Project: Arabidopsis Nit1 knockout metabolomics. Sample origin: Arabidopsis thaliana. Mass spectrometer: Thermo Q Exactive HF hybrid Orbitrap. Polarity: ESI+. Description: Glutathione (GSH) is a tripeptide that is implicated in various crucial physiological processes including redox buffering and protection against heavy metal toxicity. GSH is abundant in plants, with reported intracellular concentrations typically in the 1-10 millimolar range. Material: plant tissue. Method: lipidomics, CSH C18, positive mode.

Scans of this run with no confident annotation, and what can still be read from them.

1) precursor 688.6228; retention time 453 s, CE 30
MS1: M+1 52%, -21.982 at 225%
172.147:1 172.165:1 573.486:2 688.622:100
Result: Probably Cer 42:1;O3, C42H83NO4, as [M+Na]+. Another ion of the same compound would help confirm this. Confidence 0.79.
Peak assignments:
  688.622 precursor
  573.486 C35H66NaO4+ (loss of C7H17N)

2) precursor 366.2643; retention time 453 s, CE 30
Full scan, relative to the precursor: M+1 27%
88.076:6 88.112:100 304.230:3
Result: Best ion formula, uncertain: C21H36NO4+. Confidence 0.76.
Peak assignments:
  88.112 C5H14N+
  88.076 C4H10NO+

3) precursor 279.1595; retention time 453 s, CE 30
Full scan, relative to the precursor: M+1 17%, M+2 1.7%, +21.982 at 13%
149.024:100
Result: Likely formula C16H22O4 ([M+H]+, ion C16H23O4+). Likely class: Benzene and substituted derivatives. Confidence 0.77.
Peak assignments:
  149.024 C8H5O3+ (loss of C8H18O)
Structure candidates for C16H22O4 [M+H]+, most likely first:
  44% Dibutyl phthalate, CCCCOC(=O)c1ccccc1C(=O)OCCCC
  5% Diisobutyl phthalate, CC(C)COC(=O)c1ccccc1C(=O)OCC(C)C
  5% Octyl hydrogen phthalate, CCCCCCCCOC(=O)c1ccccc1C(=O)O
  46% something else

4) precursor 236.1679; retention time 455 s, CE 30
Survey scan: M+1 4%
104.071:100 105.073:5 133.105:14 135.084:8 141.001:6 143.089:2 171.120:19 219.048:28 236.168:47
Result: Candidate ion formulas, none certain: C11H26NO2S+ (score 0.81, explains 67%). The first would be C11H25NO2S as [M+H]+. Under C11H26NO2S+: assigned ions: 171.120 C10H19S+, 135.084 C6H15OS+, 133.105 C7H17S+, 104.071 C4H10NO2+.

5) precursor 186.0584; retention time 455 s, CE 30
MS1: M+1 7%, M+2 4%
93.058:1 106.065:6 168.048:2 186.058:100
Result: Best ion formula, uncertain: C8H12NO2S+. This spectrum alone may not be enough to confirm it. Confidence 0.82.
Peak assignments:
  186.058 precursor
  168.048 C8H10NOS+ (loss of H2O)
  106.065 C7H8N+ (loss of CH4O2S)
  93.058 C6H7N+•

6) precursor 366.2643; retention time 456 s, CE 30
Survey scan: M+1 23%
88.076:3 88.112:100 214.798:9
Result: Best ion formula, uncertain: C21H36NO4+. Confidence 0.90.
Peak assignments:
  88.112 C5H14N+

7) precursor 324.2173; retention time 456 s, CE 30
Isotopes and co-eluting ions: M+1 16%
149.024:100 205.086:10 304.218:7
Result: Likely formula C18H26O4 ([M+NH4]+, ion C18H30NO4+). Likely class: Benzene and substituted derivatives. Confidence 0.96.
Peak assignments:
  149.024 C8H5O3+ (loss of C10H25NO)
Structure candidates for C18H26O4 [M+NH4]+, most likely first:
  13% 1-O-butyl 2-O-hexyl benzene-1,2-dicarboxylate, CCCCCCOC(=O)c1ccccc1C(=O)OCCCC
  87% something else

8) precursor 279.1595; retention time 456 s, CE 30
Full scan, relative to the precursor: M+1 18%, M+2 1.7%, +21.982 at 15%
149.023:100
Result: Tentatively Dibutyl phthalate, CCCCOC(=O)c1ccccc1C(=O)OCCCC or a related isomer (C16H22O4, [M+H]+). Likely class: Benzene and substituted derivatives. Confidence 0.57.
Peak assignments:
  149.023 C8H5O3+ (loss of C8H18O)
Structure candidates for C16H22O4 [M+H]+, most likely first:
  44% Dibutyl phthalate, CCCCOC(=O)c1ccccc1C(=O)OCCCC
  6% Diisobutyl phthalate, CC(C)COC(=O)c1ccccc1C(=O)OCC(C)C
  5% Octyl hydrogen phthalate, CCCCCCCCOC(=O)c1ccccc1C(=O)O
  45% something else
